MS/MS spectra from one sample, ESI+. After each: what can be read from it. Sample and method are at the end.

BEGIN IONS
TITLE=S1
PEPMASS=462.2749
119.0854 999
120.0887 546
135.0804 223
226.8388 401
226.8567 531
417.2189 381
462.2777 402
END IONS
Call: Fragments with one fitting formula: 135.0804 C9H11O+, 119.0854 C9H11+. Collision energy 30.

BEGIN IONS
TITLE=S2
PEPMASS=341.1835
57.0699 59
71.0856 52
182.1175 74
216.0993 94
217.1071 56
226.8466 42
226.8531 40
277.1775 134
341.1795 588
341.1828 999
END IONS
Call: Fragments with one fitting formula: 71.0856 C5H11+, 57.0699 C4H9+. Collision energy 30.

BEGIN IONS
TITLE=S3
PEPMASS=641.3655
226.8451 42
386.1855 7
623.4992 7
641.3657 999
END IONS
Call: Ion formula probably C32H58KO10+. Another ion of the same compound would help confirm this. Collision energy 30.

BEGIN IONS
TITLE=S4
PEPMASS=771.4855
89.0597 14 C4H9O2+
155.0680 7 C6H12NaO3+
199.0936 7 C8H16NaO4+
226.8491 52
243.1201 8 C10H20NaO5+
331.1727 7 C14H28NaO7+
419.2259 7 C18H36NaO9+
685.3759 49 C33H58NaO13+
753.5293 9
771.4863 999 C39H72NaO13+ (precursor)
END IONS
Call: Composition C39H72NaO13+; not identified further. Another ion of the same compound would help confirm this. (p = 0.91). Collision energy 30.

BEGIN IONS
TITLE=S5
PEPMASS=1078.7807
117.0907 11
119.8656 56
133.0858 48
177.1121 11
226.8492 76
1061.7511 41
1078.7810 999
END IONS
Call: Fragments with one fitting formula: 133.0858 C6H13O3+, 117.0907 C6H13O2+. Collision energy 30.

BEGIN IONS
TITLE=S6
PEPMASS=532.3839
57.0699 139 C4H9+ from *C(C)(C)C
89.0597 427
121.0646 186 C8H9O+
133.0858 235
165.0909 118 C10H13O2+
226.8492 153
233.1898 138 C16H25O+ from *CCOc1ccc(C(C)(C)CC(C)(C)C)cc1
277.2162 138 C18H29O2+ from *CCOCCOc1ccc(C(C)(C)CC(C)(C)C)cc1
515.3577 561 C28H51O8+
532.3843 999 C28H54NO8+ (precursor)
END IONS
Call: [M+NH4]+ of C28H50O8, probably CC(C)(C)CC(C)(C)c1ccc(OCCOCCOCCOCCOCCOCCOCCO)cc1. Likely class: Benzene and substituted derivatives. (p = 0.74). Collision energy 30.
Chance of each structure for C28H50O8 [M+NH4]+: CC(C)(C)CC(C)(C)c1ccc(OCCOCCOCCOCCOCCOCCOCCO)cc1 (0.74); none of these (0.26)

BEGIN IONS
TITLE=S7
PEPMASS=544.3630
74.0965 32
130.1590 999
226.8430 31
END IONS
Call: Formula candidates: C32H50NO6+ (81% of fragment height). Fragments with one fitting formula: 130.1590 C8H20N+. Collision energy 30.

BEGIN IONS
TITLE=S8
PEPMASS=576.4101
89.0597 367 C4H9O2+
121.0647 139 C8H9O+
133.0858 205 C6H13O3+
165.0909 78 C10H13O2+
226.8480 122
226.8498 98
233.1898 127 C16H25O+
277.2162 159 C18H29O2+
559.3837 307 C30H55O9+
576.4106 999 C30H58NO9+ (precursor)
END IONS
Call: Tentatively Anapoe-X-114, CC(C)(C)CC(C)(C)c1ccc(OCCOCCOCCOCCOCCOCCOCCOCCO)cc1 (C30H54O9, [M+NH4]+). (p = 0.50). Collision energy 30.
Chance of each structure for C30H54O9 [M+NH4]+: Anapoe-X-114, CC(C)(C)CC(C)(C)c1ccc(OCCOCCOCCOCCOCCOCCOCCOCCO)cc1 (0.50); CCCCCCCCc1ccc(OCCOCCOCCOCCOCCOCCOCCOCCO)cc1 (0.11); none of these (0.39)

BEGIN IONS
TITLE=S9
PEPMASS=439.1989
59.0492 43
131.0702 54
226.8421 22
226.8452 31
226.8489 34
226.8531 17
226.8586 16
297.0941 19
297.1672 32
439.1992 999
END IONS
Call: Fragments with one fitting formula: 131.0702 C6H11O3+, 59.0492 C3H7O+. Collision energy 30.

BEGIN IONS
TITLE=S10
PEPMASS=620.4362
89.0597 270 C4H9O2+
121.0647 91 C8H9O+
133.0858 139 C6H13O3+
226.8449 81
226.8503 89
233.1899 89 C16H25O+
277.2162 89 C18H29O2+
315.1682 81 C15H25NO6+•
603.4100 212 C32H59O10+
620.4370 999 C32H62NO10+ (precursor)
END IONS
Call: Ion formula probably C32H62NO10+. (p = 0.89). Collision energy 30.

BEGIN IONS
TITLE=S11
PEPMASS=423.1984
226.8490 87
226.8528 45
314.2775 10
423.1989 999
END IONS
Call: Composition C20H32NaO8+; not identified further. Another ion of the same compound would help confirm this. Collision energy 30.

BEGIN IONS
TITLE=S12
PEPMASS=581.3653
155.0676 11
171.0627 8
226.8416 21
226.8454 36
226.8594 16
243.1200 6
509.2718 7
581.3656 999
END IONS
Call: Composition C30H54NaO9+; not identified further. Another ion of the same compound would help confirm this. Collision energy 30.

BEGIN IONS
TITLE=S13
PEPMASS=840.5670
89.0598 168 C4H9O2+
121.0647 42 C8H9O+
133.0858 91 C6H13O3+
147.0804 25 C10H11O+
165.0912 15 C10H13O2+
226.8522 68
233.1898 62 C16H25O+
277.2162 52 C18H29O2+
823.5405 74 C42H79O15+
840.5668 999 C42H82NO15+ (precursor)
END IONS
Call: C42H82NO15+; most likely C42H78O15 as [M+NH4]+. No structure assigned. (p = 0.70). Collision energy 30.
Chance of each structure for C42H78O15 [M+NH4]+: Triton X-100.14, CC(C)(C)CC(C)(C)c1ccc(OCCOCCOCCOCCOCCOCCOCCOCCOCCOCCOCCOCCOCCOCCO)cc1 (0.30); CCCCCCCCc1ccc(OCCOCCOCCOCCOCCOCCOCCOCCOCCOCCOCCOCCOCCOCCO)cc1 (0.15); none of these (0.55)

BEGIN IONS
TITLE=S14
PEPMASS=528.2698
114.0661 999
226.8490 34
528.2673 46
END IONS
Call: Formula candidates: C28H38N3O7+ (57% of fragment height). Fragments with one fitting formula: 114.0661 C4H8N3O+. Collision energy 30.

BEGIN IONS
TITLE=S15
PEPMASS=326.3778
57.0699 18 C4H9+
71.0855 13 C5H11+
72.0808 12 C4H10N+
74.0965 76 C4H12N+
86.0965 15 C5H12N+
93.0697 9
226.8522 44
308.2217 10
309.2275 10
326.3779 999 C22H48N+ (precursor)
END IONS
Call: Ion formula probably C22H48N+. (p = 0.72). Collision energy 30.

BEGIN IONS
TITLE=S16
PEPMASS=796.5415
87.0442 62 C4H7O2+
89.0598 187 C4H9O2+
121.0648 48 C8H9O+
133.0858 113 C6H13O3+
226.8414 50
226.8579 41
233.1899 72 C16H25O+
277.2161 71 C18H29O2+
779.5156 92 C40H75O14+
796.5407 999 C40H78NO14+ (precursor)
END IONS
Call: Tentatively Triton X-100.13, CC(C)(C)CC(C)(C)c1ccc(OCCOCCOCCOCCOCCOCCOCCOCCOCCOCCOCCOCCOCCO)cc1 (C40H74O14, [M+NH4]+). (p = 0.50). Collision energy 30.
Chance of each structure for C40H74O14 [M+NH4]+: Triton X-100.13, CC(C)(C)CC(C)(C)c1ccc(OCCOCCOCCOCCOCCOCCOCCOCCOCCOCCOCCOCCOCCO)cc1 (0.50); CCCCCCCCc1ccc(OCCOCCOCCOCCOCCOCCOCCOCCOCCOCCOCCOCCOCCO)cc1 (0.11); none of these (0.39)

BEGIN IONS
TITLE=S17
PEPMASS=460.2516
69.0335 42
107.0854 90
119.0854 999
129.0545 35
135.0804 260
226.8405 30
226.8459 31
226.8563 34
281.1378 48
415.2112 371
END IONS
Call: Fragments with one fitting formula: 135.0804 C9H11O+, 119.0854 C9H11+, 107.0854 C8H11+. Collision energy 30.

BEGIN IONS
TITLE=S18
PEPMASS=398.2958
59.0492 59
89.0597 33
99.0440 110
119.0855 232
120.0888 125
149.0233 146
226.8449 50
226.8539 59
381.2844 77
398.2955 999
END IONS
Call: Fragments with one fitting formula: 119.0855 C9H11+, 99.0440 C5H7O2+, 89.0597 C4H9O2+, 59.0492 C3H7O+. Collision energy 30.

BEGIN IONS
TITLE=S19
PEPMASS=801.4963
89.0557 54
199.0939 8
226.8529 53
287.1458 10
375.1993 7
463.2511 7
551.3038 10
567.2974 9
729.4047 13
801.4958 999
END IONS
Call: Composition C40H74NaO14+; not identified further. Another ion of the same compound would help confirm this. Collision energy 30.

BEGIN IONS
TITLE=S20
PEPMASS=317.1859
124.0756 48 C7H10NO+
161.1324 38 C12H17+
180.1018 37 C10H14NO2+
194.1175 190 C11H16NO2+
203.1429 44 C14H19O+
226.8482 44
235.1691 40 C15H23O2+
243.1490 561 C15H19N2O+
244.1525 60
317.1857 999 C18H25N2O3+ (precursor)
END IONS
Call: Ion formula probably C18H25N2O3+. (p = 0.53). Collision energy 30.

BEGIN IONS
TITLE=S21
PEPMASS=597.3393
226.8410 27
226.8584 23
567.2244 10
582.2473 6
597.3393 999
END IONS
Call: Composition C30H54KO9+; not identified further. Another ion of the same compound would help confirm this. Collision energy 30.

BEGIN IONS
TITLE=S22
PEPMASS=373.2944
71.0856 131 C5H11+
81.0700 143 C6H9+
83.0856 97 C6H11+
95.0856 184 C7H11+
97.1012 117 C7H13+
109.1012 92 C8H13+
226.8493 164
226.8566 148
299.2584 115 C18H35O3+
355.2843 999 C21H39O4+
END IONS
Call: A weak lead: MG 18:1;O, C21H40O5, [M+H]+. (p = 0.88). Collision energy 30.

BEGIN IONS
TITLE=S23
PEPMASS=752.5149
87.0441 39 C4H7O2+
89.0598 187 C4H9O2+
121.0647 53 C8H9O+
133.0858 95 C6H13O3+
226.8493 51
226.8559 47
233.1899 55 C16H25O+
277.2160 60 C18H29O2+
735.4892 108 C38H71O13+
752.5153 999 C38H74NO13+ (precursor)
END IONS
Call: Tentatively CC(C)(C)CC(C)(C)c1ccc(OCCOCCOCCOCCOCCOCCOCCOCCOCCOCCOCCOCCO)cc1 (C38H70O13, [M+NH4]+). (p = 0.56). Collision energy 30.
Chance of each structure for C38H70O13 [M+NH4]+: CC(C)(C)CC(C)(C)c1ccc(OCCOCCOCCOCCOCCOCCOCCOCCOCCOCCOCCOCCO)cc1 (0.56); CCCCCCCCc1ccc(OCCOCCOCCOCCOCCOCCOCCOCCOCCOCCOCCOCCO)cc1 (0.08); none of these (0.36)

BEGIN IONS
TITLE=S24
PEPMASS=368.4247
57.0699 14 C4H9+
59.0492 24
60.0808 66 C3H10N+
71.0856 11 C5H11+
85.1012 6 C6H13+
226.8414 9
226.8490 14
226.8530 16
226.8573 10
368.4249 999 C25H54N+ (precursor)
END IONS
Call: Composition C25H54N+; not identified further. (p = 0.96). Collision energy 30.
Chance of each structure for C25H54N [M]+: docosyl(trimethyl)azanium, CCCCCCCCCCCCCCCCCCCCCC[N+](C)(C)C (0.30); none of these (0.70)

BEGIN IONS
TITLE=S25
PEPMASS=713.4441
111.0415 8 C4H8NaO2+
155.0678 6 C6H12NaO3+
171.0628 6 C6H12NaO4+
199.0940 10 C8H16NaO4+
226.8490 45
287.1461 11 C12H24NaO6+
375.1991 6 C16H32NaO8+
463.2513 10 C20H40NaO10+
641.3531 11
713.4443 999 C36H66NaO12+ (precursor)
END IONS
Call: Ion formula probably C36H66NaO12+. (p = 0.63). Collision energy 30.
Chance of each structure for C36H66O12 [M+Na]+: Octoxynol-11, CC(C)(C)CC(C)(C)c1ccc(OCCOCCOCCOCCOCCOCCOCCOCCOCCOCCOCCO)cc1 (0.42); none of these (0.58)

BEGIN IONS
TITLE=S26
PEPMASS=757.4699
111.0415 8 C4H8NaO2+
155.0677 6 C6H12NaO3+
199.0938 8 C8H16NaO4+
226.8459 40
243.1201 7 C10H20NaO5+
419.2233 6
507.2762 7 C22H44NaO11+
523.2734 8
685.3779 9 C33H58NaO13+
757.4704 999 C38H70NaO13+ (precursor)
END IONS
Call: Composition C38H70NaO13+; not identified further. Another ion of the same compound would help confirm this. (p = 0.97). Collision energy 30.

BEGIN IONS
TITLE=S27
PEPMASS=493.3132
83.0103 7 C2H4NaO2+
111.0414 6 C4H8NaO2+
112.0494 8
155.0682 12 C6H12NaO3+
171.0630 8 C6H12NaO4+
226.8392 11
226.8553 22
493.3133 999 C26H46NaO7+ (precursor)
END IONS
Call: Composition C26H46NaO7+; not identified further. Another ion of the same compound would help confirm this. (p = 0.98). Collision energy 30.

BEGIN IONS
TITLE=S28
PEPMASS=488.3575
57.0699 286 C4H9+ from *C(C)(C)C
89.0597 566
121.0647 371 C8H9O+
133.0859 291
165.0909 191 C10H13O2+
233.1897 171 C16H25O+ from *CCOc1ccc(C(C)(C)CC(C)(C)C)cc1
277.2163 167
359.2065 249 C18H31O7+ from *c1ccc(OCCOCCOCCOCCOCCOCCO)cc1
471.3315 990 C26H47O7+
488.3581 999 C26H50NO7+ (precursor)
END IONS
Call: [M+NH4]+ of C26H46O7, probably CC(C)(C)CC(C)(C)c1ccc(OCCOCCOCCOCCOCCOCCO)cc1. (p = 0.77). Collision energy 30.
Chance of each structure for C26H46O7 [M+NH4]+: CC(C)(C)CC(C)(C)c1ccc(OCCOCCOCCOCCOCCOCCO)cc1 (0.77); none of these (0.23)

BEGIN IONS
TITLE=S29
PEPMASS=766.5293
85.1012 35 C6H13+
87.0442 64 C4H7O2+
89.0597 200 C4H9O2+
121.0647 46 C8H9O+
133.0858 101 C6H13O3+
226.8490 95
247.2052 55 C17H27O+
291.2317 61 C19H31O2+
749.5033 102 C39H73O13+
766.5302 999 C39H76NO13+ (precursor)
END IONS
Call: Tentatively CCCCCCCCCc1ccc(OCCOCCOCCOCCOCCOCCOCCOCCOCCOCCOCCOCCO)cc1 or a related isomer (C39H72O13, [M+NH4]+). (p = 0.52). Collision energy 30.
Chance of each structure for C39H72O13 [M+NH4]+: CCCCCCCCCc1ccc(OCCOCCOCCOCCOCCOCCOCCOCCOCCOCCOCCOCCO)cc1 (0.33); CCCCCCC(C)(C)c1ccc(OCCOCCOCCOCCOCCOCCOCCOCCOCCOCCOCCOCCO)cc1 (0.04); none of these (0.63)

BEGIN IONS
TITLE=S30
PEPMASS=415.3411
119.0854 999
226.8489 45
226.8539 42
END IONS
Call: Formula candidates: C24H47O5+ (60% of fragment height). Fragments with one fitting formula: 119.0854 C9H11+. Collision energy 30.

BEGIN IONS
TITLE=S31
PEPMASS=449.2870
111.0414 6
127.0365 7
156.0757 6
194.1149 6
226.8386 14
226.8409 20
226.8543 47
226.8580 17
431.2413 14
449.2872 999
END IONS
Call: Composition C24H42NaO6+; not identified further. Another ion of the same compound would help confirm this. Collision energy 30.

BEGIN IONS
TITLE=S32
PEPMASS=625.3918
111.0416 9 C4H8NaO2+
127.0364 7 C4H8NaO3+
156.0757 7
199.0943 11 C8H16NaO4+
226.8523 32
287.1461 9 C12H24NaO6+
375.1984 5 C16H32NaO8+
391.1939 7 C16H32NaO9+
553.2975 9 C27H46NaO10+
625.3920 999 C32H58NaO10+ (precursor)
END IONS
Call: C32H58NaO10+; most likely C32H58O10 as [M+Na]+. No structure assigned. Another ion of the same compound would help confirm this. (p = 0.78). Collision energy 30.

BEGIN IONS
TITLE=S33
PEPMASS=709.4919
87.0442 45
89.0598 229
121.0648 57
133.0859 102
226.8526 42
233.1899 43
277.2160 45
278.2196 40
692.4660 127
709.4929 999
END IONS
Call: Mass differences fit NH3 to 692.4660. Fragments with one fitting formula: 133.0859 C6H13O3+, 121.0648 C8H9O+, 89.0598 C4H9O2+, 87.0442 C4H7O2+. Collision energy 30.

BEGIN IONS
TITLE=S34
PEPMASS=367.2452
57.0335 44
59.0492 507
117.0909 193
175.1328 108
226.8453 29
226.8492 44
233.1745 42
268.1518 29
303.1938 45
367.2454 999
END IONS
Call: Formula candidates: C19H36NaO5+ (71% of fragment height). Fragments with one fitting formula: 117.0909 C6H13O2+, 59.0492 C3H7O+, 57.0335 C3H5O+. Collision energy 30.
